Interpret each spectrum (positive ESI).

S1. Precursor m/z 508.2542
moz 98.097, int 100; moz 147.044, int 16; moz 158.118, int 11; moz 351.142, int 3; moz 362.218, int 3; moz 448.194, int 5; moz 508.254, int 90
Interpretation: Tentative composition C26H38NO9+. Estimated probability 0.60. Observed at 276 s.
Fragment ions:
  508.254 = precursor
  158.118 = C8H16NO2+
  147.044 = C9H7O2+
  98.097 = C6H12N+

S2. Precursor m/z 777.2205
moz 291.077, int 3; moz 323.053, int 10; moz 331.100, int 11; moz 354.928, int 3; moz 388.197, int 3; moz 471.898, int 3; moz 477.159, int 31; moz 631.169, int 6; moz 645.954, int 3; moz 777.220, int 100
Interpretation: Likely formula C34H42O19 ([M+Na]+, ion C34H42NaO19+). Class: Flavonoids. Estimated probability 0.95. Observed at 277 s.
Fragment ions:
  777.220 = precursor
  477.159 = C18H30NaO13+
  331.100 = C12H20NaO9+
  323.053 = C16H12NaO6+
Possible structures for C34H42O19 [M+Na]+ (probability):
  0.05 COc1cc(O)c2c(=O)c(OC3OC(COC4OC(C)C(OC5OC(C)C(O)C(O)C5O)C(O)C4O)C(O)C(O)C3O)c(-c3ccc(O)cc3)oc2c1
  0.04 Kaempferol 4'-methyl ether 3-(4Rha-rhamnosylrutinoside), COc1ccc(-c2oc3cc(O)cc(O)c3c(=O)c2OC2OC(COC3OC(C)C(OC4OC(C)C(O)C(O)C4O)C(O)C3O)C(O)C(O)C2O)cc1
  0.04 COc1cc(O)c2c(=O)c(O)c(-c3ccc(OC4OC(COC5OC(C)C(O)C(OC6OC(C)C(O)C(O)C6O)C5O)C(O)C(O)C4O)cc3)oc2c1
  0.87 none of these

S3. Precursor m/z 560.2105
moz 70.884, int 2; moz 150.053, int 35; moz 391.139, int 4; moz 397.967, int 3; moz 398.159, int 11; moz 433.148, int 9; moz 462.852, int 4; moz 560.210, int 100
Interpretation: Tentative composition C26H35NNaO11+. Estimated probability 0.78. Observed at 277 s.
Fragment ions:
  560.210 = precursor
  398.159 = C22H24NO6+
  391.139 = C20H23O8+
  150.053 = C6H9NNaO2+

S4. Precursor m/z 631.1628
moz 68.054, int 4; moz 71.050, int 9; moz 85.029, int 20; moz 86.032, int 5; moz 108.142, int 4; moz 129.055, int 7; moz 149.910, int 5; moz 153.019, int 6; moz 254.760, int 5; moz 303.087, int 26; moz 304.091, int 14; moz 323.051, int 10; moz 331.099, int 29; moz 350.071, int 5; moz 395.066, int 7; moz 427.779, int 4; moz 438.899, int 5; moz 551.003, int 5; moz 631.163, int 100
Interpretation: Tentative composition C28H32NaO15+. Estimated probability 0.51. Observed at 295 s.
Fragment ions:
  631.163 = precursor
  331.099 = C12H20NaO9+
  303.087 = C16H15O6+
  153.019 = C7H5O4+
  129.055 = C6H9O3+
  85.029 = C4H5O2+
  71.050 = C4H7O+

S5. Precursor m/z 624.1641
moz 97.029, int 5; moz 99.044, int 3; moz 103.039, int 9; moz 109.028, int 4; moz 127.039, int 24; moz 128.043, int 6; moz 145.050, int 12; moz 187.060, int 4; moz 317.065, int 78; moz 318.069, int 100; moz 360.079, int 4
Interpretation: Tentatively COc1cc(-c2oc3cc(O)cc(O)c3c(=O)c2OC2OC(COC(=O)CC(C)(O)CC(=O)O)C(O)C(O)C2O)ccc1O or a related isomer (C28H30O16, [M+H]+). What was isolated is the M+1 isotope of that ion. Estimated probability 0.52. Observed at 302 s.

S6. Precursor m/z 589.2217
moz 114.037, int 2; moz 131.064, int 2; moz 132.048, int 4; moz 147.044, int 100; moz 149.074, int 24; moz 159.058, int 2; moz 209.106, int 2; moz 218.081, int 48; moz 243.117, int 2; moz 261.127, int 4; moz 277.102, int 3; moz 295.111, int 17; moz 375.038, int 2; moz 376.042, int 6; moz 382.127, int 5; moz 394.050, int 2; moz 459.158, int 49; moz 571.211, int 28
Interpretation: Tentative formulas, best first: C29H37N2O9S+, score 0.60. The first would be C29H36N2O9S as [M+H]+. Under C29H37N2O9S+: fragment formulas: 571.211 C29H35N2O8S+, 459.158 C23H27N2O6S+, 295.111 C14H19N2O3S+, 261.127 C11H21N2O3S+, 218.081 C12H12NO3+, 149.074 C5H13N2OS+, 147.044 C9H7O2+, 132.048 C5H10NOS+. Precursor loses H2O to 571.211. Observed at 303 s.

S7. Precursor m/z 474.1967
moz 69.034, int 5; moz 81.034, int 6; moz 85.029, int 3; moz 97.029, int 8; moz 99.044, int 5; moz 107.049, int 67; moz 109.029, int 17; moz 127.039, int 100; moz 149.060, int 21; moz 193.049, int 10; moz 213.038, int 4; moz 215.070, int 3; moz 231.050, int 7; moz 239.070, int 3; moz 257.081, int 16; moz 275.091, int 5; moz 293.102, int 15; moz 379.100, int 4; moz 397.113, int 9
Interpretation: Likely formula C21H28O11 ([M+NH4]+, ion C21H32NO11+). Estimated probability 0.70. Observed at 304 s.
Fragment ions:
  397.113 = C18H21O10+
  293.102 = C15H17O6+
  257.081 = C15H13O4+
  231.050 = C9H11O7+
  193.049 = C10H9O4+
  149.060 = C9H9O2+
  127.039 = C6H7O3+
  109.029 = C6H5O2+
  107.049 = C7H7O+
  99.044 = C5H7O2+
  97.029 = C5H5O2+
  81.034 = C5H5O+
  69.034 = C4H5O+

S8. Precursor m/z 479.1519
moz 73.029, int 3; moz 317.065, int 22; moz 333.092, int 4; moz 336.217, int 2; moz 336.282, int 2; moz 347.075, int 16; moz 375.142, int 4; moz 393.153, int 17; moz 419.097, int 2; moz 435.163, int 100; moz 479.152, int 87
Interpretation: Tentative composition C21H28NaO11+. Estimated probability 0.68. Observed at 304 s.
Fragment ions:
  479.152 = precursor
  435.163 = C20H28NaO9+
  393.153 = C18H26NaO8+
  347.075 = C15H16NaO8+

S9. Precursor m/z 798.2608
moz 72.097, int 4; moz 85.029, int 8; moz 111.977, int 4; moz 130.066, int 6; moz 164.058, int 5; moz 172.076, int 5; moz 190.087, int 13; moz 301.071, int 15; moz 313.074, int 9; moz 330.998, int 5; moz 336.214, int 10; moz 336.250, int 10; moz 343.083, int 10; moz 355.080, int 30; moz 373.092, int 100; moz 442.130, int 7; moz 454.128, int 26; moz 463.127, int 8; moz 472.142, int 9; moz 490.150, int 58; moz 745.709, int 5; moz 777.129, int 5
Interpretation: Tentative composition C39H44NO17+. Estimated probability 0.67. Observed at 309 s.
Fragment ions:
  490.150 = C27H24NO8+
  454.128 = C27H20NO6+
  442.130 = C26H20NO6+
  373.092 = C19H17O8+
  343.083 = C21H13NO4+•
  301.071 = C16H13O6+
  190.087 = C11H12NO2+
  172.076 = C11H10NO+
  130.066 = C9H8N+
  85.029 = C4H5O2+

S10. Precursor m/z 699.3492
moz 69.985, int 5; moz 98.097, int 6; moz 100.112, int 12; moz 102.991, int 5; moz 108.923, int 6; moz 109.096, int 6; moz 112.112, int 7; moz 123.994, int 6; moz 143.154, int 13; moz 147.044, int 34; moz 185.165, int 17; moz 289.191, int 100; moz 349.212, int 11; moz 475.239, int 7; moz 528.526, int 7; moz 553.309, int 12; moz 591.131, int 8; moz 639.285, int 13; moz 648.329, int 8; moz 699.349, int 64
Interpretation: By mass alone: 143.154 C8H19N2+, 112.112 C7H14N+, 100.112 C6H14N+. Observed at 310 s.

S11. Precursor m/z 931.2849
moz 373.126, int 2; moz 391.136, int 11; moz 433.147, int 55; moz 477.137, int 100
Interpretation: Tentative composition C44H51O22+. This scan alone may not settle the call. Observed at 312 s.

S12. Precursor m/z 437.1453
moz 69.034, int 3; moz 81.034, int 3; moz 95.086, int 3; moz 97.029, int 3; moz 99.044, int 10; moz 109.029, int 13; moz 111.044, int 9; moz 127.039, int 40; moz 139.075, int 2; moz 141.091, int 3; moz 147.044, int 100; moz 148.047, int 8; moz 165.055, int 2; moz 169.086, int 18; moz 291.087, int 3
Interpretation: Tentative formulas, best first: C21H25O10+, score 0.53; C22H21N4O6+, score 0.10. Under C21H25O10+: main product ions: 169.086 C9H13O3+, 147.044 C9H7O2+, 127.039 C6H7O3+, 111.044 C6H7O2+, 109.029 C6H5O2+, 99.044 C5H7O2+. Observed at 313 s.

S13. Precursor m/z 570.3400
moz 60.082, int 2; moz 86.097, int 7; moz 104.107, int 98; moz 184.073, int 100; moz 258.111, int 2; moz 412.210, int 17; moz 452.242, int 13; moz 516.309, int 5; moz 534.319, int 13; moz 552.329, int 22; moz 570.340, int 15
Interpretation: Tentatively the lipid LPC 18:1;O3 (C26H52NO10P, [M+H]+). Estimated probability 0.94. Observed at 315 s.
Fragment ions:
  570.340 = precursor
  552.329 = C26H51NO9P+
  534.319 = C26H49NO8P+
  516.309 = C26H47NO7P+
  452.242 = C20H39NO8P+
  412.210 = C17H35NO8P+
  184.073 = C5H15NO4P+
  104.107 = C5H14NO+
  86.097 = C5H12N+

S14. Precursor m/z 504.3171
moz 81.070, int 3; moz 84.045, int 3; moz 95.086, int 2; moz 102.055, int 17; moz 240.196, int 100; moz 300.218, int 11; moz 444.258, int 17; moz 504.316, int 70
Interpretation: Tentative formulas, best first: C25H46NO9+, score 0.86. Under C25H46NO9+: peaks explained: 444.258 C22H38NO8+, 300.218 C16H30NO4+, 240.196 C14H26NO2+. Observed at 323 s.

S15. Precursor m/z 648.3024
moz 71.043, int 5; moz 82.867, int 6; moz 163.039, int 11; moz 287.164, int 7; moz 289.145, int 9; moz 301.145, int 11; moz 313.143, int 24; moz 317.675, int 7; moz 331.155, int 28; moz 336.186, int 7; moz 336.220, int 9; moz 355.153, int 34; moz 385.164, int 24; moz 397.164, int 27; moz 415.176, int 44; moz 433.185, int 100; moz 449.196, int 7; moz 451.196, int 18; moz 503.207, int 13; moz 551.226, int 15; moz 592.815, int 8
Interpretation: Tentative composition C33H46NO12+. Estimated probability 0.61. Observed at 323 s.
Fragment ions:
  551.226 = C31H35O9+
  503.207 = C30H31O7+
  451.196 = C23H31O9+
  433.185 = C23H29O8+
  415.176 = C23H27O7+
  397.164 = C23H25O6+
  385.164 = C22H25O6+
  355.153 = C21H23O5+
  331.155 = C19H23O5+
  313.143 = C19H21O4+
  301.145 = C18H21O4+
  287.164 = C18H23O3+
  163.039 = C9H7O3+

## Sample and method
Organism or sample type: Citrus hystrix
Acquired on: Orbitrap Fusion
Study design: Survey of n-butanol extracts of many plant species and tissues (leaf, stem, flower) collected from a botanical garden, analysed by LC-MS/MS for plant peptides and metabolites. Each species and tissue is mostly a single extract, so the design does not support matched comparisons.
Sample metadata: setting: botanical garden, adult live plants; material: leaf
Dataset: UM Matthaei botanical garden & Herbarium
